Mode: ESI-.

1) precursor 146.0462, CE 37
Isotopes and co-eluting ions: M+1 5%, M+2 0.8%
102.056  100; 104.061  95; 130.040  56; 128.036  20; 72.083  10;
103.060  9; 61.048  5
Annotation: [M-H]- of C5H9NO4, probably glutamic acid, NC(CCC(=O)O)C(=O)O. Some main peaks are unassigned, so the spectrum may be mixed. Eluted at 17.6 min.

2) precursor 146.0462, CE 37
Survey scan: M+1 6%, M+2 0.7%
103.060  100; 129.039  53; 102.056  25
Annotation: The ion is C5H8NO4-. Some main peaks are unassigned, so the spectrum may be mixed. Eluted at 17.7 min.

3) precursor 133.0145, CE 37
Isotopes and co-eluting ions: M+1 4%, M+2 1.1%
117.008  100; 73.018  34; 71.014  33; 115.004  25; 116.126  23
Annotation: C4H5O5-; most likely C4H6O5 as [M-H]-. No structure assigned. Some main peaks are unassigned, so the spectrum may be mixed. Eluted at 23.8 min.

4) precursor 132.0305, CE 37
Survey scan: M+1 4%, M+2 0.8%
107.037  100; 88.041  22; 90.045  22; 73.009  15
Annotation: C4H6NO4-; most likely C4H7NO4 as [M-H]-. No structure assigned. Some main peaks are unassigned, so the spectrum may be mixed. Eluted at 18.4 min.

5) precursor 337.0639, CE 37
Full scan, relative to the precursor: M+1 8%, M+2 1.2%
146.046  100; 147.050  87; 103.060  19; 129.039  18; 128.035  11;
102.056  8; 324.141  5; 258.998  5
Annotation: No confident match or formula. Eluted at 17.5 min.

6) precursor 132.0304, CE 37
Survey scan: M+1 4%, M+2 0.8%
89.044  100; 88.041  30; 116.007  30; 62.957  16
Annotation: C4H6NO4-; most likely C4H7NO4 as [M-H]-. No structure assigned. Some main peaks are unassigned, so the spectrum may be mixed. Eluted at 17.9 min.

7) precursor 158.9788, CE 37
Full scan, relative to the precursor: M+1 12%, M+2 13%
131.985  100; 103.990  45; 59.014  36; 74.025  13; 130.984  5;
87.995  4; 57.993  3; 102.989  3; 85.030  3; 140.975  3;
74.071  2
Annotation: Reads as inorganic or metal-containing ion. A better scan would help confirm this. Confidence 0.78. Eluted at 24.8 min.

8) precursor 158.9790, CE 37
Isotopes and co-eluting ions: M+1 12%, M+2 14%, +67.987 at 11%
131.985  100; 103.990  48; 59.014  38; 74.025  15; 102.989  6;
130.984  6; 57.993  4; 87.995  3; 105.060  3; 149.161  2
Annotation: Reads as inorganic or metal-containing ion. A better scan would help confirm this. Confidence 0.78. Eluted at 24.8 min.

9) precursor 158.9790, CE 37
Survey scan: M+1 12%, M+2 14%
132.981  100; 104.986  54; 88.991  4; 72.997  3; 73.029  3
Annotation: Reads as inorganic or metal-containing ion. Confidence 0.80. Eluted at 24.4 min.

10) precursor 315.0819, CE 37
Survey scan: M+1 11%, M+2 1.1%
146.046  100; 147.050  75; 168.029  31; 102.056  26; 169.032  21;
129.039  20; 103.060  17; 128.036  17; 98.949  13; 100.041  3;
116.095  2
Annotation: Not annotated. Eluted at 17.4 min.

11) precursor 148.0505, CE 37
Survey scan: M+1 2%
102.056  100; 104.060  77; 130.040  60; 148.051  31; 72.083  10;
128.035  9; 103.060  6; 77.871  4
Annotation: Mass differences fit H2O to 130.040, CO2 to 104.060. Eluted at 17.6 min.

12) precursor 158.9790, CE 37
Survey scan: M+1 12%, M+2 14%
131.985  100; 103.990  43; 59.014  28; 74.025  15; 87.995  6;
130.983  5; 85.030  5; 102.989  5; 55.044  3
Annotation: Reads as inorganic or metal-containing ion. A better scan would help confirm this. Confidence 0.78. Eluted at 24.4 min.

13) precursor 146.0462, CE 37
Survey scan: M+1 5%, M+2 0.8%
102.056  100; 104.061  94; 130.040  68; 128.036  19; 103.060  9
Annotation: [M-H]- of C5H9NO4, probably glutamic acid, NC(CCC(=O)O)C(=O)O. Some main peaks are unassigned, so the spectrum may be mixed. Eluted at 17.2 min.

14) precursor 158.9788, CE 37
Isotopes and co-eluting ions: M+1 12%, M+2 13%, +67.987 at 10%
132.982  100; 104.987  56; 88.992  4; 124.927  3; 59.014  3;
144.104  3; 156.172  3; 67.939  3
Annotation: Reads as inorganic or metal-containing ion. Confidence 0.80. Eluted at 24.8 min.

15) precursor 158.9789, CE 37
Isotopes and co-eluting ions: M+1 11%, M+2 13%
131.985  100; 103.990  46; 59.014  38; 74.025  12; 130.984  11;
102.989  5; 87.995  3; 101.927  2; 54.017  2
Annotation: Reads as inorganic or metal-containing ion. A better scan would help confirm this. Confidence 0.78. Eluted at 24.4 min.

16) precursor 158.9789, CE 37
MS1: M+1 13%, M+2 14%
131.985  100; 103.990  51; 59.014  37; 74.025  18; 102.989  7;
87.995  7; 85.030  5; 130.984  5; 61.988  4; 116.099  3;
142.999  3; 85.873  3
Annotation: Reads as inorganic or metal-containing ion. A better scan would help confirm this. Confidence 0.78. Eluted at 24.8 min.

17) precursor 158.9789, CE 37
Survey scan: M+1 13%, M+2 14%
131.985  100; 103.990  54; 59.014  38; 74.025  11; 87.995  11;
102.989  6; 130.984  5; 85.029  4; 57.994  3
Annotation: Reads as inorganic or metal-containing ion. A better scan would help confirm this. Confidence 0.78. Eluted at 24.4 min.

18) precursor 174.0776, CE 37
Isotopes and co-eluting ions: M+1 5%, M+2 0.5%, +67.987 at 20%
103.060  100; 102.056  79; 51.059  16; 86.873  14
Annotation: C7H12NO4-; most likely C7H13NO4 as [M-H]-. No structure assigned. Some main peaks are unassigned, so the spectrum may be mixed. Eluted at 19.0 min.

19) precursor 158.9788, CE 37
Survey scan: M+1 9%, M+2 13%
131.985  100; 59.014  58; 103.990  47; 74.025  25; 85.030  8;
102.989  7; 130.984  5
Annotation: Reads as inorganic or metal-containing ion. A better scan would help confirm this. Confidence 0.78. Eluted at 24.0 min.

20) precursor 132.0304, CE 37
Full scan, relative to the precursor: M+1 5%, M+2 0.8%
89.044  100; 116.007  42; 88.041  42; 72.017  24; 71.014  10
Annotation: The ion is C4H6NO4-. Some main peaks are unassigned, so the spectrum may be mixed. Eluted at 18.3 min.

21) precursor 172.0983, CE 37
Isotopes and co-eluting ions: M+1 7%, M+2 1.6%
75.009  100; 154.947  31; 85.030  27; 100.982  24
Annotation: C8H14NO3-; most likely C8H15NO3 as [M-H]-. No structure assigned. Confidence 0.87. Eluted at 19.0 min.
Peak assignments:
- 75.009 C2H3O3-
- 85.030 C4H5O2-

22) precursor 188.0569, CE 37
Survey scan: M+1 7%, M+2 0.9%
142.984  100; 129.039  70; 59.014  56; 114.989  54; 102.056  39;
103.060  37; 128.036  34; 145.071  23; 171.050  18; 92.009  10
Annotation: The ion is C7H10NO5-. Some main peaks are unassigned, so the spectrum may be mixed. Eluted at 24.2 min.

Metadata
Sample origin: Mus musculus
Acquired on: Thermo Q Exactive Plus Orbitrap
Genotype: wild type
Treatment: 5 mM glutamine resupply after glutamine-free medium
Material: primary hepatocytes
Time: 60 min after glutamine
Run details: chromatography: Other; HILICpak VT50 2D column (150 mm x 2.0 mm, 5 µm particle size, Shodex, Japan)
Dataset: GLS2KO vs WT mouse hepatocytes
Repository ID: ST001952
